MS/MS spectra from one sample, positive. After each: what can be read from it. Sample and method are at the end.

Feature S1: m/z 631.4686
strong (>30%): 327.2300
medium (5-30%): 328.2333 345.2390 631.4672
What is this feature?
Ion formula probably C40H64NaO4+. Observed at 7.5 min.
Annotated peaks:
345.2390 = C20H34NaO3+
631.4672 = precursor

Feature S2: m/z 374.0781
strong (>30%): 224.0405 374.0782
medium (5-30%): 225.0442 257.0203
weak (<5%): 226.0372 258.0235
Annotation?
C21H16N3S2+; most likely C21H15N3S2 as [M+H]+. No structure assigned. Observed at 7.6 min.
Annotated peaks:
224.0405 = C13H8N2S+•
257.0203 = C13H9N2S2+
374.0782 = precursor

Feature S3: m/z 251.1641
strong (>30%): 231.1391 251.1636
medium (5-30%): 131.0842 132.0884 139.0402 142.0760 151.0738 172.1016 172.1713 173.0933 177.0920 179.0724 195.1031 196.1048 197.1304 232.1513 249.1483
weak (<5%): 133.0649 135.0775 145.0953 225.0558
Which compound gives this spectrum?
The ion is C15H23O3+. Observed at 4.0 min.

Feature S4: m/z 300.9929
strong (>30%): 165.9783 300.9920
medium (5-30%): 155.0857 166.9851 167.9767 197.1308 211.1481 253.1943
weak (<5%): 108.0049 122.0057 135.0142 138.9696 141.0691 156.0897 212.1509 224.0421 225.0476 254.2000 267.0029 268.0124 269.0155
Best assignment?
Ranked ion formulas (unconfirmed): C10H6FN2O6S+ (score 0.64, explains 46%). If right, neutral C10H5FN2O6S, [M+H]+. Assuming C10H6FN2O6S+: fragments: 138.9696 C2H3O5S+, 122.0057 C6H4NS+. Observed at 6.0 min.

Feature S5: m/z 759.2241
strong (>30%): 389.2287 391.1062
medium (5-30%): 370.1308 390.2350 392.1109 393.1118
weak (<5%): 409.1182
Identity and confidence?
[2M+Na]+ of C21H21O4P; a weak lead is Cc1ccc(OP(=O)(Oc2cccc(C)c2)Oc2ccccc2C)cc1 or something close to it. Likely class: Organic phosphoric acids and derivatives. Another ion of the same compound would help confirm this. Observed at 6.9 min.

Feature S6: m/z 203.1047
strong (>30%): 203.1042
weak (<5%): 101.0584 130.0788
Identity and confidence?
The ion is C11H16NaO2+. Another ion of the same compound would help confirm this. Observed at 3.2 min.

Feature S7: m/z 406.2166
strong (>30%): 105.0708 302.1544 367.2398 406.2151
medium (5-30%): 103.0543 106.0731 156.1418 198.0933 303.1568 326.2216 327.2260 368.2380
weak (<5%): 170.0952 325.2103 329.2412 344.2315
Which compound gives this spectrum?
Low-mass fragments fit 105.0708 C8H9+, 103.0543 C8H7+. Observed at 7.7 min.

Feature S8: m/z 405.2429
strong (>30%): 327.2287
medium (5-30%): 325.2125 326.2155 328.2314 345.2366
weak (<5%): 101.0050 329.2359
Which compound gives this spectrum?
Ranked ion formulas (unconfirmed): C19H37N2O5S+ (score 0.17, explains 83%). Observed at 7.5 min.

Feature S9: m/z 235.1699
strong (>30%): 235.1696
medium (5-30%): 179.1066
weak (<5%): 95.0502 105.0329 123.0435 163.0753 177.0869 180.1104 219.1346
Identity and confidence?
[M+H]+ of C15H22O2, probably 3,5-Ditert-butyl-4-hydroxybenzaldehyde, CC(C)(C)c1cc(C=O)cc(C(C)(C)C)c1O. Observed at 5.3 min.
Annotated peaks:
95.0502 = C6H7O+
105.0329 = C7H5O+ benzoyl
123.0435 = C7H7O2+
163.0753 = C10H11O2+
179.1066 = C11H15O2+
235.1696 = precursor
Chance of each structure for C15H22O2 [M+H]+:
3,5-Ditert-butyl-4-hydroxybenzaldehyde, CC(C)(C)c1cc(C=O)cc(C(C)(C)C)c1O, p=89%
3,5-Di-tert-butylsalicylaldehyde, CC(C)(C)c1cc(C=O)c(O)c(C(C)(C)C)c1, p=5%
something else, p=6%

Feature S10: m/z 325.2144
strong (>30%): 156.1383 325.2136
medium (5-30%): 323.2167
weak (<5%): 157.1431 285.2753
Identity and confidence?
The ion is C20H30NaO2+. Another ion of the same compound would help confirm this. Observed at 7.6 min.

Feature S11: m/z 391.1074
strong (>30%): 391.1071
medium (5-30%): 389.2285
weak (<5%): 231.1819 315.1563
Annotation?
The ion is C21H21NaO4P+. Another ion of the same compound would help confirm this. Observed at 6.9 min.

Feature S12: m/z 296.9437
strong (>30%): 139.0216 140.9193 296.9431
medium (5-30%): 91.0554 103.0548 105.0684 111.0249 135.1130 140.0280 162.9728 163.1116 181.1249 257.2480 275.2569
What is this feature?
Low-mass fragments fit 91.0554 C7H7+. Observed at 3.2 min.

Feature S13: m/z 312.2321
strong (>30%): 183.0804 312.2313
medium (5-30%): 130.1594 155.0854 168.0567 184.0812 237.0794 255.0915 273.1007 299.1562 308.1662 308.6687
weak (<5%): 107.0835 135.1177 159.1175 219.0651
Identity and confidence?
Ion formula probably C21H30NO+. A better scan would help confirm this. Observed at 3.2 min.
Annotated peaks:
130.1594 = C8H20N+
135.1177 = C10H15+
155.0854 = C12H11+
159.1175 = C12H15+
168.0567 = C12H8O+•
183.0804 = C13H11O+
312.2313 = precursor

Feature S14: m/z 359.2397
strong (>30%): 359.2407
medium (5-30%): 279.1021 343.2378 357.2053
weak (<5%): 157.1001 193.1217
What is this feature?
Ion formula probably C17H36NaO6+. Another ion of the same compound would help confirm this. Observed at 4.0 min.

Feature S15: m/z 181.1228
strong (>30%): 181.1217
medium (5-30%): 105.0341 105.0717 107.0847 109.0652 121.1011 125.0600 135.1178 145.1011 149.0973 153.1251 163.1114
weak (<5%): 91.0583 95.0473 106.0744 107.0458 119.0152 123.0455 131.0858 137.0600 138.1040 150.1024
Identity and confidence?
C11H17O2+; most likely C11H16O2 as [M+H]+. No structure assigned. Observed at 3.9 min.
Annotated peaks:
107.0847 = C8H11+
109.0652 = C7H9O+
121.1011 = C9H13+
125.0600 = C7H9O2+
131.0858 = C10H11+
135.1178 = C10H15+
137.0600 = C8H9O2+
145.1011 = C11H13+
149.0973 = C10H13O+
163.1114 = C11H15O+
181.1217 = precursor
Chance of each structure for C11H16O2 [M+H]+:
Dihydroactinidiolide, CC1(C)CCCC2(C)OC(=O)C=C12, p=18%
1-methoxy-3,3-dimethylbicyclo[2.2.2]oct-5-en-2-one, COC12C=CC(CC1)C(C)(C)C2=O, p=8%
something else, p=74%

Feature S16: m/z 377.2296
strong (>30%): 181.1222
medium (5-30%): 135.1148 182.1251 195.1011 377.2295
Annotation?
Ion formula probably C20H34NaO5+. A better scan would help confirm this. Observed at 3.3 min.
Annotated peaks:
181.1222 = C11H17O2+
195.1011 = C11H15O3+
377.2295 = precursor
Chance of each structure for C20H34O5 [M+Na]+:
dinoprost, CCCCCC(O)C=CC1C(O)CC(O)C1CC=CCCCC(=O)O, p=7%
PGD1, CCCCCC(O)C=CC1C(=O)CC(O)C1CCCCCCC(=O)O, p=3%
something else, p=90%

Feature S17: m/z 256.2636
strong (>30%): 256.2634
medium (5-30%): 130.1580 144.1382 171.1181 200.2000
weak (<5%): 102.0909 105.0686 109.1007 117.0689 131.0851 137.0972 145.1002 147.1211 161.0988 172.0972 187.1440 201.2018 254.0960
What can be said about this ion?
C16H34NO+; most likely C16H33NO as [M+H]+. No structure assigned. Observed at 7.3 min.

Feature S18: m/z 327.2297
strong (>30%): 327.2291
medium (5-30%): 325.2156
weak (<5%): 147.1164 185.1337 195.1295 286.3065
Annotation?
Ion formula probably C20H32NaO2+. A better scan would help confirm this. Observed at 7.5 min.

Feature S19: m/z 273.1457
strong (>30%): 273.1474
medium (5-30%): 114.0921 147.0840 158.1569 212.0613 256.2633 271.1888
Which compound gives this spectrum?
Ion formula probably C15H22NaO3+. A better scan would help confirm this. Observed at 3.3 min.

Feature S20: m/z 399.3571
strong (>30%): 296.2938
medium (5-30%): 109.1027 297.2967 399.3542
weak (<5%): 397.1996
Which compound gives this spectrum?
Likely pendecamaine, CCCCCCCCCCCCCCCC(=O)NCCC[N+](C)(C)CC(=O)[O-] or a close isomer (C23H46N2O3, [M+H]+). Observed at 4.9 min.
Annotated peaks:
296.2938 = C19H38NO+
399.3542 = precursor
Chance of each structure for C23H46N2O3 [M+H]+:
pendecamaine, CCCCCCCCCCCCCCCC(=O)NCCC[N+](C)(C)CC(=O)[O-], p=78%
something else, p=22%

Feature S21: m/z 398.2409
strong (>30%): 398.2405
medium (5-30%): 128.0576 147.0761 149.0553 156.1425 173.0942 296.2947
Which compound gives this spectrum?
Ion formula probably C21H33N3NaO3+. Another ion of the same compound would help confirm this. Observed at 3.7 min.
Annotated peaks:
147.0761 = C5H11N2O3+
173.0942 = C10H14NaO+
398.2405 = precursor

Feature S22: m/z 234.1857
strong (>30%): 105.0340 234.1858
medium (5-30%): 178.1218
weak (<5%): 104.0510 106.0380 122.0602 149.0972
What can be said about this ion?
Tentatively N,N-dibutylbenzamide, CCCCN(CCCC)C(=O)c1ccccc1 (C15H23NO, [M+H]+). Likely class: Benzene and substituted derivatives. Observed at 4.5 min.
Annotated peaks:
105.0340 = C7H5O+
122.0602 = C7H8NO+
149.0972 = C10H13O+
178.1218 = C11H16NO+
234.1858 = precursor
Chance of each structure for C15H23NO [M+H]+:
N,N-dibutylbenzamide, CCCCN(CCCC)C(=O)c1ccccc1, p=50%
something else, p=50%

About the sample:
Organism: Cyanobacteria
Acquired on: maXis
Data set: Cyanobacteria Plate 32 33 34
